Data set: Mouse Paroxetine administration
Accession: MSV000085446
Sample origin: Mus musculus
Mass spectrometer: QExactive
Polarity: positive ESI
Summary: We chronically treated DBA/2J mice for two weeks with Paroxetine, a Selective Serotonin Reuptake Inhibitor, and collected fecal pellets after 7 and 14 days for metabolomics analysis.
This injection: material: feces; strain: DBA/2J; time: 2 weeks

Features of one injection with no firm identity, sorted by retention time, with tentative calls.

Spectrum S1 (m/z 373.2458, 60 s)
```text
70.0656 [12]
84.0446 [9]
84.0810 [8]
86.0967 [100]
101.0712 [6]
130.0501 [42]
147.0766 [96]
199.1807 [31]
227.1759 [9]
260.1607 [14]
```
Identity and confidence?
Tentatively Ile-Ile-Gln, CCC(C)C(N)C(=O)NC(C(=O)NC(CCC(N)=O)C(=O)O)C(C)CC or a related isomer (C17H32N4O5, [M+H]+). Confidence 0.52.
Peak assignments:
  260.1607 = C11H22N3O4+ (loss of C6H11NO)
  227.1759 = C12H23N2O2+ (loss of C5H10N2O3)
  199.1807 = C11H23N2O+ (loss of C6H10N2O4)
  147.0766 = C5H11N2O3+
  130.0501 = C5H8NO3+
  101.0712 = C4H9N2O+
  86.0967 = C5H12N+
  84.0810 = C5H10N+
  84.0446 = C4H6NO+
  70.0656 = C4H8N+
Candidates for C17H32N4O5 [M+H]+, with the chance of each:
  0.12 Ile-Ile-Gln, CCC(C)C(N)C(=O)NC(C(=O)NC(CCC(N)=O)C(=O)O)C(C)CC
  0.04 Ile-Leu-Gln, CCC(C)C(N)C(=O)NC(CC(C)C)C(=O)NC(CCC(N)=O)C(=O)O
  0.03 Leu-Leu-Gln, CC(C)CC(N)C(=O)NC(CC(C)C)C(=O)NC(CCC(N)=O)C(=O)O
  0.81 other

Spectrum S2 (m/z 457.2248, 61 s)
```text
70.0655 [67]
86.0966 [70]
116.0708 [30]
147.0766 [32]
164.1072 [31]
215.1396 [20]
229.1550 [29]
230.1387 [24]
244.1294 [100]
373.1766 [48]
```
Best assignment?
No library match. Formula: undetermined. Low-mass fragments fit 116.0708 C5H10NO2+, 86.0966 C5H12N+, 70.0655 C4H8N+.

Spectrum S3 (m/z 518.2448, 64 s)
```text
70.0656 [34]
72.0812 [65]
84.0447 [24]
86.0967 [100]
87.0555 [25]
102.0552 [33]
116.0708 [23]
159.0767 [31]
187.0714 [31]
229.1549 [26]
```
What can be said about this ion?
Likely formula C21H35N5O10 ([M+H]+, ion C21H36N5O10+). This scan alone may not settle the call. Confidence 0.86.
Peak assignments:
  229.1549 = C11H21N2O3+
  187.0714 = C7H11N2O4+
  159.0767 = C6H11N2O3+
  116.0708 = C5H10NO2+
  102.0552 = C4H8NO2+
  87.0555 = C3H7N2O+
  86.0967 = C5H12N+
  84.0447 = C4H6NO+
  72.0812 = C4H10N+
  70.0656 = C4H8N+

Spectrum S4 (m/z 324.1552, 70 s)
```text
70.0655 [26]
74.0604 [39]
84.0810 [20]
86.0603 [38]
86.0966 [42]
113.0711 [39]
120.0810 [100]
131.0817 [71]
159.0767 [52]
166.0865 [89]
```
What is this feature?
Tentatively Gly-Thr-Phe, CC(O)C(NC(=O)CN)C(=O)NC(Cc1ccccc1)C(=O)O or a related isomer (C15H21N3O5, [M+H]+). Likely class: Carboxylic acids and derivatives. Confidence 0.63.
Peak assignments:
  166.0865 = C9H12NO2+ (loss of C6H10N2O3)
  159.0767 = C6H11N2O3+ (loss of C9H11NO2)
  131.0817 = C5H11N2O2+ (loss of C10H11NO3)
  113.0711 = C5H9N2O+
  86.0966 = C5H12N+
  86.0603 = C4H8NO+
  84.0810 = C5H10N+
  74.0604 = C3H8NO+
  70.0655 = C4H8N+
Candidates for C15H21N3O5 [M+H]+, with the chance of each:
  0.63 Gly-Thr-Phe, CC(O)C(NC(=O)CN)C(=O)NC(Cc1ccccc1)C(=O)O
  0.05 Thr-Gly-Phe, CC(O)C(N)C(=O)NCC(=O)NC(Cc1ccccc1)C(=O)O
  0.32 other

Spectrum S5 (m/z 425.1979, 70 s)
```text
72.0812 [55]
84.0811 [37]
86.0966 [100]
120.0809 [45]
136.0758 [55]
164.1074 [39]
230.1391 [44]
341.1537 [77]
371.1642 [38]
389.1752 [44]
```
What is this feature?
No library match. Formula: undetermined. Neutral losses: 2 H2O to 389.1752. Low-mass fragments fit 86.0966 C5H12N+, 84.0811 C5H10N+, 72.0812 C4H10N+.

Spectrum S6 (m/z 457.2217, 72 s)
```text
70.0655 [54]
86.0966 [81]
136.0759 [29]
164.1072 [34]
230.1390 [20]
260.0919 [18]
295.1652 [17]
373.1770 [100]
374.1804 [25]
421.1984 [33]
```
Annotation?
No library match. Formula: undetermined. Low-mass fragments fit 86.0966 C5H12N+, 70.0655 C4H8N+.

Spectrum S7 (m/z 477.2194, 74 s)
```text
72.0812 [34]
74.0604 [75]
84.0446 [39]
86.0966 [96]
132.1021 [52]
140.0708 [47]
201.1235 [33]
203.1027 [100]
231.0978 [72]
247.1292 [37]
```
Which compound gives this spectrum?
Likely formula C19H32N4O10 ([M+H]+, ion C19H33N4O10+). Confidence 0.80.
Peak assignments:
  247.1292 = C10H19N2O5+
  231.0978 = C9H15N2O5+
  203.1027 = C8H15N2O4+
  201.1235 = C9H17N2O3+
  140.0708 = C7H10NO2+
  132.1021 = C6H14NO2+
  86.0966 = C5H12N+
  84.0446 = C4H6NO+
  74.0604 = C3H8NO+
  72.0812 = C4H10N+

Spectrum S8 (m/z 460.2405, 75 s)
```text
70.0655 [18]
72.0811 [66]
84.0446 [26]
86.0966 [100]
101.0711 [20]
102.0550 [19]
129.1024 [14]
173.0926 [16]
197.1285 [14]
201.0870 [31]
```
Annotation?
Likely formula C19H33N5O8 ([M+H]+, ion C19H34N5O8+). Confidence 0.85.
Peak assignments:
  201.0870 = C8H13N2O4+
  197.1285 = C10H17N2O2+
  173.0926 = C7H13N2O3+
  102.0550 = C4H8NO2+
  101.0711 = C4H9N2O+
  86.0966 = C5H12N+
  84.0446 = C4H6NO+
  72.0811 = C4H10N+
  70.0655 = C4H8N+
